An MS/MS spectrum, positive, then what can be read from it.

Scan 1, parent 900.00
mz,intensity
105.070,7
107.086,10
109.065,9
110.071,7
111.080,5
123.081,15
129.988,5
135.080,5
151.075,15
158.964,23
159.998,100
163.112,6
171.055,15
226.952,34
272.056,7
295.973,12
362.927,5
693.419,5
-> Fragments with one fitting formula: 171.055 C10H7N2O+, 163.112 C11H15O+, 151.075 C9H11O2+, 123.081 C8H11O+, 110.071 C5H8N3+, 109.065 C7H9O+, 107.086 C8H11+, 105.070 C8H9+. Formula: undetermined. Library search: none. Observed at 13.2 min.

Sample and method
Mass spectrometer: Q Exactive HF
Study design: A mixture of known natural products was analysed to compare data-dependent MS/MS acquisition with all-ion fragmentation on the same instrument. The runs differ only in acquisition mode.
Preparation in this study: Mixture of known natural product standards analysed on a Q Exactive HF with DDA MS/MS or all-ion fragmentation.
Run type: standard
Method: all ion fragmentation (AIF), Q Exactive HF
Material: mixture of known natural products
Dataset: DDA MS/MS and AIF of a mixture of known Natural Products.
